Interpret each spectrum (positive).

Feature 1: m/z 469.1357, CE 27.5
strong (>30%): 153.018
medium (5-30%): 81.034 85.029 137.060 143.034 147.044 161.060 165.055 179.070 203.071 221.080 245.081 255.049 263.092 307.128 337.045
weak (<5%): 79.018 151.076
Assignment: Tentatively O=C(OCC1OC(OCCc2ccc(O)c(O)c2)C(O)C(O)C1O)c1cc(O)c(O)c(O)c1 or a related isomer (C21H24O12, [M+H]+). (p = 0.51).
Structure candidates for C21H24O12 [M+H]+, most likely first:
  O=C(OCC1OC(OCCc2ccc(O)c(O)c2)C(O)C(O)C1O)c1cc(O)c(O)c(O)c1 0.18
  none of these 0.82
Annotated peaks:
  263.092 = C14H15O5+
  245.081 = C14H13O4+
  203.071 = C12H11O3+
  179.070 = C10H11O3+
  165.055 = C9H9O3+
  161.060 = C10H9O2+
  153.018 = C7H5O4+
  151.076 = C9H11O2+
  147.044 = C9H7O2+
  143.034 = C6H7O4+
  137.060 = C8H9O2+
  85.029 = C4H5O2+
  81.034 = C5H5O+
  79.018 = C5H3O+

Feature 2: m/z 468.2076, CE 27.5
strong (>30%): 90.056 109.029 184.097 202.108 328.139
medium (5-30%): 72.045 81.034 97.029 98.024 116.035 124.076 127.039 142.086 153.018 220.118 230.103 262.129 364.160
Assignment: Likely formula C19H33NO12 ([M+H]+, ion C19H34NO12+). (p = 0.83).
Annotated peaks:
  364.160 = C15H26NO9+
  262.129 = C11H20NO6+
  230.103 = C10H16NO5+
  220.118 = C9H18NO5+
  202.108 = C9H16NO4+
  184.097 = C9H14NO3+
  153.018 = C7H5O4+
  142.086 = C7H12NO2+
  127.039 = C6H7O3+
  124.076 = C7H10NO+
  116.035 = C4H6NO3+
  109.029 = C6H5O2+
  98.024 = C4H4NO2+
  97.029 = C5H5O2+
  90.056 = C3H8NO2+
  81.034 = C5H5O+
  72.045 = C3H6NO+

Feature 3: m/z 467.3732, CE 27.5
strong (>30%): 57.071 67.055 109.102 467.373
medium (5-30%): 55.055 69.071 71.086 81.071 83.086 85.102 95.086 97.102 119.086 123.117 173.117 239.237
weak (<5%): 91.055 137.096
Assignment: Ion formula probably C28H51O5+. (p = 0.81).
Annotated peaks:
  467.373 = C28H51O5+ precursor
  239.237 = C16H31O+
  173.117 = C9H17O3+
  137.096 = C9H13O+
  123.117 = C9H15+
  119.086 = C9H11+
  109.102 = C8H13+
  97.102 = C7H13+
  95.086 = C7H11+
  91.055 = C7H7+
  85.102 = C6H13+
  83.086 = C6H11+
  81.071 = C6H9+
  71.086 = C5H11+
  69.071 = C5H9+
  67.055 = C5H7+
  57.071 = C4H9+
  55.055 = C4H7+

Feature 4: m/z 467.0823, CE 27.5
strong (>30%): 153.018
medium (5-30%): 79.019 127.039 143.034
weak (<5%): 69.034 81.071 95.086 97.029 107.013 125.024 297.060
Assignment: Tentatively O=C(OCC1OC(OC(=O)c2cc(O)c(O)c(O)c2)C(O)C(O)C1O)c1cc(O)c(O)c(O)c1 or a related isomer (C20H20O14, [M+H-H2O]+). Class: Benzene and substituted derivatives. (p = 0.57).
Structure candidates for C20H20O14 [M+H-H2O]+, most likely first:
  Hamamelitannin, O=C(OCC1OC(O)C(O)(COC(=O)c2cc(O)c(O)c(O)c2)C1O)c1cc(O)c(O)c(O)c1 0.10
  O=C(OCC1OC(O)C(OC(=O)c2cc(O)c(O)c(O)c2)C(O)C1O)c1cc(O)c(O)c(O)c1 0.09
  O=C(OCC1OC(OC(=O)c2cc(O)c(O)c(O)c2)C(O)C(O)C1O)c1cc(O)c(O)c(O)c1 0.08
  O=CC(O)C(O)C(OC(=O)c1cc(O)c(O)c(O)c1)C(O)COC(=O)c1cc(O)c(O)c(O)c1 0.06
  O=C(OCC1OC(O)C(O)C(OC(=O)c2cc(O)c(O)c(O)c2)C1O)c1cc(O)c(O)c(O)c1 0.04
  none of these 0.63
Annotated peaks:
  153.018 = C7H5O4+
  143.034 = C6H7O4+
  127.039 = C6H7O3+
  79.019 = C5H3O+

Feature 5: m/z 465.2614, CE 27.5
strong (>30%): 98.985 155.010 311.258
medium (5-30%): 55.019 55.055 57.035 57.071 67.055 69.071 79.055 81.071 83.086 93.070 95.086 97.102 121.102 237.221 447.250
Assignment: Likely the lipid LPG 16:1 (C22H43O9P, [M+H-H2O]+). (p = 0.70).
Annotated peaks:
  447.250 = C22H40O7P+ (loss of H2O)
  311.258 = C19H35O3+
  237.221 = C16H29O+
  155.010 = C3H8O5P+
  121.102 = C9H13+
  98.985 = H4O4P+
  97.102 = C7H13+
  95.086 = C7H11+
  93.070 = C7H9+
  83.086 = C6H11+
  81.071 = C6H9+
  79.055 = C6H7+
  69.071 = C5H9+
  67.055 = C5H7+
  57.071 = C4H9+
  57.035 = C3H5O+
  55.055 = C4H7+
  55.019 = C3H3O+

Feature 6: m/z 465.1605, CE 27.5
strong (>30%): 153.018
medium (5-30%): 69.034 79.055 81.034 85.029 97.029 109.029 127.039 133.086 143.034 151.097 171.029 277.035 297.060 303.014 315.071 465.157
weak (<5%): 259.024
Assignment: Small ions: 171.029 C7H7O5+, 151.097 C6H15O4+, 143.034 C6H7O4+, 133.086 C6H13O3+, 127.039 C6H7O3+, 109.029 C6H5O2+, 97.029 C5H5O2+.

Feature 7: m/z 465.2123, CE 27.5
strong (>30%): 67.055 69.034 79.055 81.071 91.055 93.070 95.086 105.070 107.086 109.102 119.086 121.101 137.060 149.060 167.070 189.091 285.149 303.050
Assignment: Ion formula probably C24H33O9+. (p = 0.56).
Annotated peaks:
  285.149 = C18H21O3+
  189.091 = C12H13O2+
  167.070 = C9H11O3+
  149.060 = C9H9O2+
  137.060 = C8H9O2+
  121.101 = C9H13+
  119.086 = C9H11+
  109.102 = C8H13+
  107.086 = C8H11+
  105.070 = C8H9+
  95.086 = C7H11+
  93.070 = C7H9+
  91.055 = C7H7+
  81.071 = C6H9+
  79.055 = C6H7+
  69.034 = C4H5O+
  67.055 = C5H7+

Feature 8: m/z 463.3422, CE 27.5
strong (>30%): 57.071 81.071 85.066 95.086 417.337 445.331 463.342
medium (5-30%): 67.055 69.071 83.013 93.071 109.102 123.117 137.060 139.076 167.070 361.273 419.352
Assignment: Likely formula C28H46O5 ([M+H]+, ion C28H47O5+). (p = 0.81).
Annotated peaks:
  463.342 = C28H47O5+ precursor
  445.331 = C28H45O4+ (loss of H2O)
  419.352 = C27H47O3+ (loss of CO2)
  417.337 = C27H45O3+ (loss of CH2O2)
  167.070 = C9H11O3+
  139.076 = C8H11O2+
  137.060 = C8H9O2+
  123.117 = C9H15+
  109.102 = C8H13+
  95.086 = C7H11+
  93.071 = C7H9+
  85.066 = C5H9O+
  83.013 = C4H3O2+
  81.071 = C6H9+
  69.071 = C5H9+
  67.055 = C5H7+
  57.071 = C4H9+

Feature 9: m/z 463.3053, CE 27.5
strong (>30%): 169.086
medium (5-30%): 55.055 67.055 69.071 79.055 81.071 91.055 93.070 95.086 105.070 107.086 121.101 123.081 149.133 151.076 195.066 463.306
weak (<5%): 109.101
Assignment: Likely formula C27H42O6 ([M+H]+, ion C27H43O6+). (p = 0.84).
Annotated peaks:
  463.306 = C27H43O6+ precursor
  195.066 = C10H11O4+
  169.086 = C9H13O3+
  151.076 = C9H11O2+
  149.133 = C11H17+
  123.081 = C8H11O+
  121.101 = C9H13+
  109.101 = C8H13+
  107.086 = C8H11+
  105.070 = C8H9+
  95.086 = C7H11+
  93.070 = C7H9+
  91.055 = C7H7+
  81.071 = C6H9+
  79.055 = C6H7+
  69.071 = C5H9+
  67.055 = C5H7+
  55.055 = C4H7+

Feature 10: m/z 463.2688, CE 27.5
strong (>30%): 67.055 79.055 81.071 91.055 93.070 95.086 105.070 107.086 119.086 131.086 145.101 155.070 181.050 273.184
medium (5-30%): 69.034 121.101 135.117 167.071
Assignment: Ion formula probably C26H39O7+. This spectrum alone may not be enough to confirm it. (p = 0.53).
Annotated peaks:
  181.050 = C9H9O4+
  167.071 = C9H11O3+
  155.070 = C8H11O3+
  145.101 = C11H13+
  135.117 = C10H15+
  131.086 = C10H11+
  121.101 = C9H13+
  119.086 = C9H11+
  107.086 = C8H11+
  105.070 = C8H9+
  95.086 = C7H11+
  93.070 = C7H9+
  91.055 = C7H7+
  81.071 = C6H9+
  79.055 = C6H7+
  69.034 = C4H5O+
  67.055 = C5H7+

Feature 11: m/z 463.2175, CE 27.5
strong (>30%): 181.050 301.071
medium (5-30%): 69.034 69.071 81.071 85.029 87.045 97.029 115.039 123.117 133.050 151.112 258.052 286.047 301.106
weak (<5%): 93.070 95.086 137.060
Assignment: Small ions: 151.112 C10H15O+, 133.050 C5H9O4+, 123.117 C9H15+, 115.039 C5H7O3+, 97.029 C5H5O2+, 87.045 C4H7O2+.

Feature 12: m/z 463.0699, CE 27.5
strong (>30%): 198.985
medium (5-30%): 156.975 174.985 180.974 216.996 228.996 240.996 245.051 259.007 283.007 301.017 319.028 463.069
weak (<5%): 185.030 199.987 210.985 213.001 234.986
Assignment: Candidate ion formulas, none certain: C15H20NaO15+ (score 0.17, explains 98%). Losses from the precursor: C6H10O5 to 301.017, C6H12O6 to 283.007.

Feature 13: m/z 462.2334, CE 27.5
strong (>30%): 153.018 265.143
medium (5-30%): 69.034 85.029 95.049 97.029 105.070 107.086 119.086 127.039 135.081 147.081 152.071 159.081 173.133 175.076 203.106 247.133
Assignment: Tentatively dihydrophaseic acid 4-O-glucoside, CC(C=CC1(O)C2(C)COC1(C)CC(OC1OC(CO)C(O)C(O)C1O)C2)=CC(=O)O or a related isomer (C21H32O10, [M+NH4]+). (p = 0.54).
Annotated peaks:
  265.143 = C15H21O4+
  247.133 = C15H19O3+
  203.106 = C13H15O2+
  175.076 = C11H11O2+
  173.133 = C13H17+
  159.081 = C11H11O+
  153.018 = C7H5O4+
  152.071 = C8H10NO2+
  147.081 = C10H11O+
  135.081 = C9H11O+
  127.039 = C6H7O3+
  119.086 = C9H11+
  107.086 = C8H11+
  105.070 = C8H9+
  97.029 = C5H5O2+
  95.049 = C6H7O+
  85.029 = C4H5O2+
  69.034 = C4H5O+

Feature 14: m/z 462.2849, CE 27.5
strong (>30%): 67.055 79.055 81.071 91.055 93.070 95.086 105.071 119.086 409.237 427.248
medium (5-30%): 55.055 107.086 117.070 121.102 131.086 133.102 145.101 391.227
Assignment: Ion formula probably C26H40NO6+. (p = 0.85).
Annotated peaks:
  427.248 = C26H35O5+ (loss of H2O + NH3)
  409.237 = C26H33O4+ (loss of 2 H2O + NH3)
  391.227 = C26H31O3+ (loss of H9NO3)
  145.101 = C11H13+
  133.102 = C10H13+
  131.086 = C10H11+
  121.102 = C9H13+
  119.086 = C9H11+
  117.070 = C9H9+
  107.086 = C8H11+
  105.071 = C8H9+
  95.086 = C7H11+
  93.070 = C7H9+
  91.055 = C7H7+
  81.071 = C6H9+
  79.055 = C6H7+
  67.055 = C5H7+
  55.055 = C4H7+

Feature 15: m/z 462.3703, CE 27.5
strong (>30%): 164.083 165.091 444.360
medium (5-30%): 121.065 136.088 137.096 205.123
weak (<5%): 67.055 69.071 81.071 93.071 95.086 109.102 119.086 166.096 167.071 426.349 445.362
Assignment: Candidate ion formulas, none certain: C25H53NO4P+ (score 0.86, explains 87%); C27H48N3O3+ (score 0.08, explains 84%). Top candidate: [M+H]+ of C25H52NO4P. If C25H53NO4P+: fragments: 444.360 C25H51NO3P+, 137.096 C9H13O+, 121.065 C8H9O+, 109.102 C8H13+. Losses from the precursor: H2O to 444.360.

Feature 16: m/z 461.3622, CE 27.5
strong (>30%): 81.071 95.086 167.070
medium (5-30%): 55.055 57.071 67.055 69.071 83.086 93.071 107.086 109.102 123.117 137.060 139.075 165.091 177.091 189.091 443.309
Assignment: Likely formula C29H48O4 ([M+H]+, ion C29H49O4+). (p = 0.73).
Annotated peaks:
  189.091 = C12H13O2+
  177.091 = C11H13O2+
  167.070 = C9H11O3+
  165.091 = C10H13O2+
  139.075 = C8H11O2+
  137.060 = C8H9O2+
  123.117 = C9H15+
  109.102 = C8H13+
  107.086 = C8H11+
  95.086 = C7H11+
  93.071 = C7H9+
  83.086 = C6H11+
  81.071 = C6H9+
  69.071 = C5H9+
  67.055 = C5H7+
  57.071 = C4H9+
  55.055 = C4H7+

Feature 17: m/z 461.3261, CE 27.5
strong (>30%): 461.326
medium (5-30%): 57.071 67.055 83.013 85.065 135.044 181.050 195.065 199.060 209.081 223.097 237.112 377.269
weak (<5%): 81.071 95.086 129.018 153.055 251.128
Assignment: Ion formula probably C28H45O5+. (p = 0.84).
Annotated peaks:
  461.326 = C28H45O5+ precursor
  377.269 = C23H37O4+ (loss of C5H8O)
  251.128 = C14H19O4+
  237.112 = C13H17O4+
  223.097 = C12H15O4+
  209.081 = C11H13O4+
  199.060 = C9H11O5+
  195.065 = C10H11O4+
  181.050 = C9H9O4+
  153.055 = C8H9O3+
  135.044 = C8H7O2+
  129.018 = C5H5O4+
  95.086 = C7H11+
  85.065 = C5H9O+
  83.013 = C4H3O2+
  81.071 = C6H9+
  67.055 = C5H7+
  57.071 = C4H9+

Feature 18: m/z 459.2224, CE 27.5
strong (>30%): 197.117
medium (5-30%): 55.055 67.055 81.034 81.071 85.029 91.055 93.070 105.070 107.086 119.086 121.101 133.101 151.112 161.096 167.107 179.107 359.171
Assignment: Likely formula C22H34O10 ([M+H]+, ion C22H35O10+). (p = 0.85).
Annotated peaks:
  359.171 = C17H27O8+
  197.117 = C11H17O3+
  179.107 = C11H15O2+
  167.107 = C10H15O2+
  161.096 = C11H13O+
  151.112 = C10H15O+
  133.101 = C10H13+
  121.101 = C9H13+
  119.086 = C9H11+
  107.086 = C8H11+
  105.070 = C8H9+
  93.070 = C7H9+
  91.055 = C7H7+
  85.029 = C4H5O2+
  81.071 = C6H9+
  81.034 = C5H5O+
  67.055 = C5H7+
  55.055 = C4H7+

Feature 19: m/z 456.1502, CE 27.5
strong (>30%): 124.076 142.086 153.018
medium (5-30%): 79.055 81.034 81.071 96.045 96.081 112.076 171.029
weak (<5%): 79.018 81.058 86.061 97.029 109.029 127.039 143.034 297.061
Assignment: Ion formula probably C20H26NO11+. (p = 0.51).
Annotated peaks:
  297.061 = C13H13O8+
  171.029 = C7H7O5+
  153.018 = C7H5O4+
  143.034 = C6H7O4+
  142.086 = C7H12NO2+
  124.076 = C7H10NO+
  112.076 = C6H10NO+
  96.081 = C6H10N+
  96.045 = C5H6NO+
  81.071 = C6H9+
  81.034 = C5H5O+
  79.055 = C6H7+

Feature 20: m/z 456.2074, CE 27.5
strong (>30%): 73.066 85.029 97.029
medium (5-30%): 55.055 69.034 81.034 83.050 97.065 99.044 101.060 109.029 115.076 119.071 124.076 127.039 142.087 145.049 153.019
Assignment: Ion formula probably C18H34NO12+. (p = 0.60).
Annotated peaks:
  153.019 = C7H5O4+
  145.049 = C6H9O4+
  127.039 = C6H7O3+
  119.071 = C5H11O3+
  115.076 = C6H11O2+
  109.029 = C6H5O2+
  101.060 = C5H9O2+
  99.044 = C5H7O2+
  97.065 = C6H9O+
  97.029 = C5H5O2+
  85.029 = C4H5O2+
  83.050 = C5H7O+
  81.034 = C5H5O+
  73.066 = C4H9O+
  69.034 = C4H5O+
  55.055 = C4H7+

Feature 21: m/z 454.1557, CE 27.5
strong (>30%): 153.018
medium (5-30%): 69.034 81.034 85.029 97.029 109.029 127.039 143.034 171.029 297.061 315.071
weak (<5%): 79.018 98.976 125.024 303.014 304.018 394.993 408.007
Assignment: Small ions: 171.029 C7H7O5+, 143.034 C6H7O4+, 127.039 C6H7O3+, 109.029 C6H5O2+, 97.029 C5H5O2+, 85.029 C4H5O2+, 81.034 C5H5O+.

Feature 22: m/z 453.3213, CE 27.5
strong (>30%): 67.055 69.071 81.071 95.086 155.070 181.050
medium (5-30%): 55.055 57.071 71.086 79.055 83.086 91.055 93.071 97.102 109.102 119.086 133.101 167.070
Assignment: Ion formula probably C26H45O6+. (p = 0.84).
Annotated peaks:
  181.050 = C9H9O4+
  167.070 = C9H11O3+
  155.070 = C8H11O3+
  133.101 = C10H13+
  119.086 = C9H11+
  109.102 = C8H13+
  97.102 = C7H13+
  95.086 = C7H11+
  93.071 = C7H9+
  91.055 = C7H7+
  83.086 = C6H11+
  81.071 = C6H9+
  79.055 = C6H7+
  71.086 = C5H11+
  69.071 = C5H9+
  67.055 = C5H7+
  57.071 = C4H9+
  55.055 = C4H7+

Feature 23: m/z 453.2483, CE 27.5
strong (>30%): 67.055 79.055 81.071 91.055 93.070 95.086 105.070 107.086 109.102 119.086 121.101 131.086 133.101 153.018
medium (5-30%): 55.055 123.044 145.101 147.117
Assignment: Small ions: 153.018 C7H5O4+, 147.117 C11H15+, 133.101 C10H13+, 131.086 C10H11+, 123.044 C7H7O2+, 121.101 C9H13+, 119.086 C9H11+, 109.102 C8H13+, 107.086 C8H11+, 105.070 C8H9+, 95.086 C7H11+, 93.070 C7H9+.

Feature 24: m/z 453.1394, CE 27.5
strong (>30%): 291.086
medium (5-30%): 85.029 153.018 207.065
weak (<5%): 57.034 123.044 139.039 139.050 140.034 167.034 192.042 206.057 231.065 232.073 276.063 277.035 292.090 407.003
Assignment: Likely formula C21H24O11 ([M+H]+, ion C21H25O11+). (p = 0.87).
Annotated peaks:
  291.086 = C15H15O6+
  207.065 = C11H11O4+
  153.018 = C7H5O4+
  85.029 = C4H5O2+

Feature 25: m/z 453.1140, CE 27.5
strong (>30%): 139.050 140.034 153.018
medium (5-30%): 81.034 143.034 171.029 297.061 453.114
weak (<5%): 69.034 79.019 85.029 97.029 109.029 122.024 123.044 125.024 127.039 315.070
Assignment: Candidate ion formulas, none certain: C19H21N2O11+ (score 0.85, explains 86%). Top candidate: [M+H]+ of C19H20N2O11. If C19H21N2O11+: peaks explained: 297.061 C13H13O8+, 171.029 C7H7O5+, 153.018 C7H5O4+, 143.034 C6H7O4+, 140.034 C6H6NO3+, 139.050 C6H7N2O2+, 109.029 C6H5O2+, 81.034 C5H5O+.

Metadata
Study organism: Syzygium hancei
Acquired on: Q Exactive
Project: Reference metabolome of Syzygium hancei, several tissues, redundant spectra removed
